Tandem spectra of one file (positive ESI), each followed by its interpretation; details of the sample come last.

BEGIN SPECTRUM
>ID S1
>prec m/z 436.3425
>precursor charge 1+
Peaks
57.0707 [69] "C4H9+"
71.0863 [96] "C5H11+"
92.0187 [95]
92.0242 [92]
98.9844 [45]
130.9944 [50]
149.0232 [999] "C8H5O3+"
164.9198 [55]
167.0340 [113] "C8H7O4+"
300.9717 [59]
322.0524 [47]
376.2596 [253]
387.0972 [50]
430.4099 [47]
END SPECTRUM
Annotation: Tentatively Diisononyl phthalate, CC(C)CCCCCCOC(=O)c1ccccc1C(=O)OCCCCCCC(C)C or a related isomer (C26H42O4, [M+NH4]+). Likely class: Benzene and substituted derivatives. A better scan would help confirm this. RT = 21.8 min.
Ranked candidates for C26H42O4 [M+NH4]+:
- Diisononyl phthalate, CC(C)CCCCCCOC(=O)c1ccccc1C(=O)OCCCCCCC(C)C: 50%
- Dinonyl phthalate, CCCCCCCCCOC(=O)c1ccccc1C(=O)OCCCCCCCCC: 3%
- not listed: 47%

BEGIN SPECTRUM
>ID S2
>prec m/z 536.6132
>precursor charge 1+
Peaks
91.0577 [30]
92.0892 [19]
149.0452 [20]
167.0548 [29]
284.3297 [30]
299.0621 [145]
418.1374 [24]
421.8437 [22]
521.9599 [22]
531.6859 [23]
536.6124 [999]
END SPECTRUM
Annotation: Likely siloxane background ion. RT = 21.9 min

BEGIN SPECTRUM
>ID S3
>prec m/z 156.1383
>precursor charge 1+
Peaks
58.0659 [946] "C3H8N+ loss of C6H10O"
70.0657 [33]
71.0609 [20]
81.0704 [37]
96.0813 [79] "C6H10N+ loss of C3H8O"
97.0764 [39]
98.0969 [999] "C6H12N+ loss of C3H6O"
99.0808 [35]
99.1000 [29]
110.0719 [23]
113.1075 [137]
114.9527 [31]
137.1076 [20]
156.1382 [636] "precursor"
END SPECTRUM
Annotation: Tentatively Triacetonamine, CC1(C)CC(=O)CC(C)(C)N1 (C9H17NO, [M+H]+). RT = 22.0 min.
Ranked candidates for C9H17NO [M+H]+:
- Triacetonamine, CC1(C)CC(=O)CC(C)(C)N1: 66%
- not listed: 34%

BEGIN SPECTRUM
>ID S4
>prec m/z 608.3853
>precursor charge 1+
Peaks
61.9650 [49]
67.8803 [51]
89.0602 [999] "C4H9O2+"
111.9309 [60]
133.0860 [496] "C6H13O3+"
177.1119 [92] "C8H17O4+"
217.0182 [348]
320.0132 [69]
428.9507 [70]
591.3589 [379] "C26H55O14+ loss of NH3"
608.3796 [135]
END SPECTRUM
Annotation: [M+NH4]+ of C26H54O14; probably HO-PEG13-OH, OCCOCCOCCOCCOCCOCCOCCOCCOCCOCCOCCOCCOCCO or a near isomer. Likely class: Organooxygen compounds. RT = 21.7 min.
Ranked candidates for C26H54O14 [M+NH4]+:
- HO-PEG13-OH, OCCOCCOCCOCCOCCOCCOCCOCCOCCOCCOCCOCCOCCO: 47%
- not listed: 53%

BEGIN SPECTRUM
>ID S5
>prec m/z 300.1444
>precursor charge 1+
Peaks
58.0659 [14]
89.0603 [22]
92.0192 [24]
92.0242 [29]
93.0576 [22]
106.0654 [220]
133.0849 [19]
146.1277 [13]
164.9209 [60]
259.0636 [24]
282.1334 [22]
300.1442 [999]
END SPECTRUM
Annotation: Formula candidates: C14H22NO6+ (38% of fragment height). The first would be C14H21NO6 as [M+H]+. If C14H22NO6+: main product ions: 106.0654 C7H8N+, 89.0603 C4H9O2+, 58.0659 C3H8N+. RT = 22.0 min

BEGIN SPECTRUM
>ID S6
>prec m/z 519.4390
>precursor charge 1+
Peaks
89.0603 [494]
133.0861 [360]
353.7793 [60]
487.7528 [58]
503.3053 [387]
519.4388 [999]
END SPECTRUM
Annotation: C31H60NaO4+; most likely C31H60O4 as [M+Na]+. No structure assigned. Another ion of the same compound would help confirm this. RT = 21.9 min

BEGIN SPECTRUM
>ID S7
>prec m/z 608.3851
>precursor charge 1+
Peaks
58.0472 [51]
89.0603 [999] "C4H9O2+"
92.0231 [199]
133.0859 [498] "C6H13O3+"
167.8182 [54]
177.1125 [83] "C8H17O4+"
530.0212 [74]
591.3557 [295]
608.3846 [244] "precursor"
END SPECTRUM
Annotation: [M+NH4]+ of C26H54O14; probably HO-PEG13-OH, OCCOCCOCCOCCOCCOCCOCCOCCOCCOCCOCCOCCOCCO or a near isomer. Likely class: Organooxygen compounds. RT = 22.0 min.
Ranked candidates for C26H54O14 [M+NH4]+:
- HO-PEG13-OH, OCCOCCOCCOCCOCCOCCOCCOCCOCCOCCOCCOCCOCCO: 49%
- not listed: 51%

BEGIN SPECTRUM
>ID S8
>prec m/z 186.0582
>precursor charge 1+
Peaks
84.9602 [34]
88.0220 [11] "C3H6NS+ loss of C5H6O2"
93.0577 [42] "C6H7N+•"
106.0655 [148] "C7H8N+ loss of CH4O2S"
130.1593 [17]
168.0473 [43] "C8H10NOS+ loss of H2O"
186.0580 [999] "precursor"
END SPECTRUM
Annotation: Ion formula probably C8H12NO2S+. RT = 21.8 min

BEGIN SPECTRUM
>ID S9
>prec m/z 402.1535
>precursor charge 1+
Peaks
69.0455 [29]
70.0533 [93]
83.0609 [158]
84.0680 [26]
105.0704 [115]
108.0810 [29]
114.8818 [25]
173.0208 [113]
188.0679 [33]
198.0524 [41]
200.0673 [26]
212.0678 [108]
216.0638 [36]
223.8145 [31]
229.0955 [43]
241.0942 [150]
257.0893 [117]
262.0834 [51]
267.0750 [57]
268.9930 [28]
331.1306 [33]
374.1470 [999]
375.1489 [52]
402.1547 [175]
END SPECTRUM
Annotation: Low-mass fragments fit 105.0704 C8H9+, 83.0609 C4H7N2+. RT = 21.9 min

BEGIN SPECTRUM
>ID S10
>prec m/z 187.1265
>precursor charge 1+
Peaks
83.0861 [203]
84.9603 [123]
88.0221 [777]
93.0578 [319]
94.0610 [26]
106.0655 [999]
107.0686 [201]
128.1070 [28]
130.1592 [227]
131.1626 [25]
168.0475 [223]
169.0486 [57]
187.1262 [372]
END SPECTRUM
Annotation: Ion formula probably C9H19N2S+. RT = 21.7 min

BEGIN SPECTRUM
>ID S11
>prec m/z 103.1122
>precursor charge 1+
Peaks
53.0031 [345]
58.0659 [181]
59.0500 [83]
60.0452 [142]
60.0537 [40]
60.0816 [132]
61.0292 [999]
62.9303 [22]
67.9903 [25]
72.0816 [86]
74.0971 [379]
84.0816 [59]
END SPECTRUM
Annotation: Low-mass fragments fit 74.0971 C4H12N+. RT = 21.9 min

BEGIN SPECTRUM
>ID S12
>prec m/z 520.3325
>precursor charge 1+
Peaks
69.9340 [37]
86.0967 [77]
87.0444 [65] "C4H7O2+"
89.0602 [999] "C4H9O2+"
104.1072 [181]
133.0860 [435] "C6H13O3+"
174.2269 [36]
177.1120 [160] "C8H17O4+"
184.0734 [247] "C9H12O4+•"
327.2704 [49]
475.5741 [41]
503.3058 [432]
520.3345 [212] "precursor"
END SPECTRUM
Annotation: [M+NH4]+ of C22H46O12; probably undecaethylene glycol, OCCOCCOCCOCCOCCOCCOCCOCCOCCOCCOCCO or a near isomer. Likely class: Organooxygen compounds. RT = 22.0 min.
Ranked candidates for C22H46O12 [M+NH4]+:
- undecaethylene glycol, OCCOCCOCCOCCOCCOCCOCCOCCOCCOCCOCCO: 30%
- not listed: 70%

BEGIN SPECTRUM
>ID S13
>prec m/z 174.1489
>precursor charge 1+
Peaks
58.0659 [139] "C3H8N+"
88.0221 [344]
92.0236 [51]
98.0969 [999] "C6H12N+ loss of C3H8O2"
99.0808 [20]
114.9526 [82]
130.0320 [341]
132.0811 [44]
150.9754 [24]
156.1382 [995] "C9H18NO+ loss of H2O"
157.1413 [20]
174.1484 [25] "precursor"
END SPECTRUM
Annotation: Composition C9H20NO2+; not identified further. RT = 21.7 min.
Ranked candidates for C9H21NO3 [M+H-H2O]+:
- Triisopropanolamine, CC(O)CN(CC(C)O)CC(C)O: 30%
- not listed: 70%

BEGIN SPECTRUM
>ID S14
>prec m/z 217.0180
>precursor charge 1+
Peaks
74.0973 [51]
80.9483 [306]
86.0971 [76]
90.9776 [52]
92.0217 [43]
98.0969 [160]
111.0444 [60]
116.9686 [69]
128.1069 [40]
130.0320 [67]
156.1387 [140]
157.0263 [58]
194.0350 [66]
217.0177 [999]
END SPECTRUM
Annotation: Likely inorganic or metal-containing ion. A better scan would help confirm this. RT = 21.9 min

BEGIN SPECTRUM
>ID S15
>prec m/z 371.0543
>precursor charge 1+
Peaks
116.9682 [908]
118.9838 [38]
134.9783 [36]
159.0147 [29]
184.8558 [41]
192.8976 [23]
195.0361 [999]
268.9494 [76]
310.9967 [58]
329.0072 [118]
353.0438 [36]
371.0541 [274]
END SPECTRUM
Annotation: Likely metal adduct ion. RT = 21.6 min

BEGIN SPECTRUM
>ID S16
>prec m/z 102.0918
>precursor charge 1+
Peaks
53.0031 [178]
58.0659 [109] "C3H8N+ loss of C2H4O"
59.0500 [999] "C3H7O+ loss of C2H5N"
60.0452 [145] "C2H6NO+ loss of C3H6"
60.0533 [81]
60.0816 [49] "C3H10N+ loss of C2H2O"
61.0292 [278]
67.9900 [20]
72.0815 [52] "C4H10N+ loss of CH2O"
74.0971 [304] "C4H12N+ loss of CO"
84.0814 [42] "C5H10N+ loss of H2O"
84.0893 [48]
102.0918 [113] "precursor"
END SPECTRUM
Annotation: Ion formula probably C5H12NO+. RT = 21.8 min

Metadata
Organism or sample type: Homo sapiens
Mass spectrometer: Q-Exactive MS
Study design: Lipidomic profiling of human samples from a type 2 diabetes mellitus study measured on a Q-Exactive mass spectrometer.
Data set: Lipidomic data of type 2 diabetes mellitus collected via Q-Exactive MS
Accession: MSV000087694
